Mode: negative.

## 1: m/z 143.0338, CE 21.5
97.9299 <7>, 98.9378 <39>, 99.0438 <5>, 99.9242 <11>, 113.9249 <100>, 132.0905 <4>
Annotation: Reads as inorganic or metal-containing ion. Estimated probability 0.80. The spectrum may be mixed. Elutes at 7.2 min.

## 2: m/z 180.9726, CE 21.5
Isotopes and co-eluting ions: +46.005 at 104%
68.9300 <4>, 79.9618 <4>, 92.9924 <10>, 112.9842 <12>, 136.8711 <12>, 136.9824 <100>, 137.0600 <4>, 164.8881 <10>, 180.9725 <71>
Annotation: Reads as inorganic or metal-containing ion. Estimated probability 0.80. Elutes at 7.2 min.

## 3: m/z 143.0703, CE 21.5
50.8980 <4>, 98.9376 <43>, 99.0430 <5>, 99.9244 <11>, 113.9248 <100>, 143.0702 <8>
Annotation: Reads as inorganic or metal-containing ion. Estimated probability 0.80. The spectrum may be mixed. Elutes at 7.2 min.

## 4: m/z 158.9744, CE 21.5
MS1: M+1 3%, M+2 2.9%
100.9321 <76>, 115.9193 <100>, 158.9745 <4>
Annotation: Reads as inorganic or metal-containing ion. Estimated probability 0.80. Elutes at 7.2 min.

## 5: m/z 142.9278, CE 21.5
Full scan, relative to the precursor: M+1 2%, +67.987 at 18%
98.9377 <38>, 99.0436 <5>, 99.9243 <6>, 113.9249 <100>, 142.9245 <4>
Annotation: Reads as inorganic or metal-containing ion. Estimated probability 0.80. Elutes at 7.2 min.

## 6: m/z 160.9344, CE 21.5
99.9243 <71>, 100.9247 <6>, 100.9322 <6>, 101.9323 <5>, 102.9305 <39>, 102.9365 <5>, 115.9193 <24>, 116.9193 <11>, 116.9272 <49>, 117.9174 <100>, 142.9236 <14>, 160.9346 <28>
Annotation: Reads as inorganic or metal-containing ion. Estimated probability 0.80. The spectrum may be mixed. Elutes at 7.2 min.

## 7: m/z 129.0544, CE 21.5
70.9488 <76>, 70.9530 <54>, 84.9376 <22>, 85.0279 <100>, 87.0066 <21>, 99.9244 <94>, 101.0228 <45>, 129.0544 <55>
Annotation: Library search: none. No confident formula. Mass differences fit C2H4 to 101.0228. The spectrum may be mixed. Elutes at 7.3 min.

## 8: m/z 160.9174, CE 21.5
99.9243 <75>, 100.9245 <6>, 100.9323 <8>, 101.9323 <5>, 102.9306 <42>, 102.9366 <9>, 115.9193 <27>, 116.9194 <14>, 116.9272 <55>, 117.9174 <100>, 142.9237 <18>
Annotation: Reads as inorganic or metal-containing ion. Estimated probability 0.80. The spectrum may be mixed. Elutes at 7.3 min.

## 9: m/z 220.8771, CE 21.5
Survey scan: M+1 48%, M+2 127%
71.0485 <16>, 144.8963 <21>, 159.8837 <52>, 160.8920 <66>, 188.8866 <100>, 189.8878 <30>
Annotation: Reads as inorganic or metal-containing ion. Estimated probability 0.80. Elutes at 7.3 min.

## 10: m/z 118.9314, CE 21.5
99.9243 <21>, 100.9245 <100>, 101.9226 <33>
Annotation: Reads as inorganic or metal-containing ion. Estimated probability 0.80. The spectrum may be mixed. Elutes at 7.3 min.

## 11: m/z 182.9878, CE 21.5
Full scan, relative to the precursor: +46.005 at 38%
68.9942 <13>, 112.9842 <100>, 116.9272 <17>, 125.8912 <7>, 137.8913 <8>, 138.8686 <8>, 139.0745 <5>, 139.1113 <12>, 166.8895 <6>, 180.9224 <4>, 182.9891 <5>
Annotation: Reads as inorganic or metal-containing ion. A better scan would help confirm this. Estimated probability 0.78. Elutes at 7.3 min.

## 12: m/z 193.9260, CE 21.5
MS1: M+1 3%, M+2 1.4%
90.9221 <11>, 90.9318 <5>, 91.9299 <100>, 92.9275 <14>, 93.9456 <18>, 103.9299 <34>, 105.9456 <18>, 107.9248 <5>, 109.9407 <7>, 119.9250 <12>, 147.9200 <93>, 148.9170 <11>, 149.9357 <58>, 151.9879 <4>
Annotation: Reads as inorganic or metal-containing ion. Estimated probability 0.80. Elutes at 7.3 min.

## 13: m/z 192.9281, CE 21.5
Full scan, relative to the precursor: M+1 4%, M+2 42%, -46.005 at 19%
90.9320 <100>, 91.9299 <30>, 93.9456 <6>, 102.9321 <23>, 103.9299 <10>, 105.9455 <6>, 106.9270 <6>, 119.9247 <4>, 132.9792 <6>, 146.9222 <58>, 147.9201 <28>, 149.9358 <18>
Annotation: Reads as inorganic or metal-containing ion. Estimated probability 0.80. Elutes at 7.3 min.

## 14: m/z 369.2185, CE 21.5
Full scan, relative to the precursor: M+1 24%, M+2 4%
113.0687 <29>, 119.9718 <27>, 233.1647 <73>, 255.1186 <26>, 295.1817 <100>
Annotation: Ion formula probably C22H29N2O3-. Elutes at 7.3 min.

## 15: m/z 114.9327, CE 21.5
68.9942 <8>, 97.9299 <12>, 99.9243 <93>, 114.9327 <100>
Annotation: Reads as inorganic or metal-containing ion. A better scan would help confirm this. Estimated probability 0.78. Elutes at 7.3 min.

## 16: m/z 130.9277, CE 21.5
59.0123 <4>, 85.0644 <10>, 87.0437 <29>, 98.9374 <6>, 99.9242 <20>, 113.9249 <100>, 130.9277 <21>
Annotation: Reads as inorganic or metal-containing ion. Estimated probability 0.80. Elutes at 7.3 min.

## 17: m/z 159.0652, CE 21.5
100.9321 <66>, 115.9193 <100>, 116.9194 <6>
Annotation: Reads as inorganic or metal-containing ion. Estimated probability 0.80. The spectrum may be mixed. Elutes at 7.3 min.

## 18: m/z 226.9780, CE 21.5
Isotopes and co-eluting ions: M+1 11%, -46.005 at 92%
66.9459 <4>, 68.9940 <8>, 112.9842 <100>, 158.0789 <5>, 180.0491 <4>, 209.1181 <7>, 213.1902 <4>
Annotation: Reads as inorganic or metal-containing ion. A better scan would help confirm this. Estimated probability 0.78. Elutes at 7.3 min.

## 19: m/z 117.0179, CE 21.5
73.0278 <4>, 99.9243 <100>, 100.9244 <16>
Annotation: Reads as inorganic or metal-containing ion. Estimated probability 0.80. The spectrum may be mixed. Elutes at 7.3 min.

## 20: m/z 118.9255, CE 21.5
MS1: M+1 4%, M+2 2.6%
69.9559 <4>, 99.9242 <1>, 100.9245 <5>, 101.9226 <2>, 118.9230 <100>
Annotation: Reads as inorganic or metal-containing ion. Estimated probability 0.80. Elutes at 7.3 min.

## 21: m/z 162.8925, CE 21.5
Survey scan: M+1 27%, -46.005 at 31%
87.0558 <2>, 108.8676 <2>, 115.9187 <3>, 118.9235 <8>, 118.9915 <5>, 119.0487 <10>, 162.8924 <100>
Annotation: Reads as inorganic or metal-containing ion. A better scan would help confirm this. Estimated probability 0.78. Elutes at 7.3 min.

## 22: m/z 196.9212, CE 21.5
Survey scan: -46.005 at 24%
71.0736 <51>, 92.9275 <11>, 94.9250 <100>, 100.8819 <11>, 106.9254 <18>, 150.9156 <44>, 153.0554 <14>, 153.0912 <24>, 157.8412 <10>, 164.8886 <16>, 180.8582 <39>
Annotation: Reads as inorganic or metal-containing ion. Estimated probability 0.80. Elutes at 7.3 min.

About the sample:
Sample origin: Solanum lycopersicum
Acquired on: Thermo Q Exactive Plus Orbitrap
Sample: strain: Moneymaker; material: roots; method: C30 reversed phase, negative mode; extract: isopropanol/chloroform/methanol lipid extraction; treatment: control (no waterlogging); chromatography: Reversed phase; Thermo Accucore C30 (150 x 2.1mm,2.6um)
Dataset: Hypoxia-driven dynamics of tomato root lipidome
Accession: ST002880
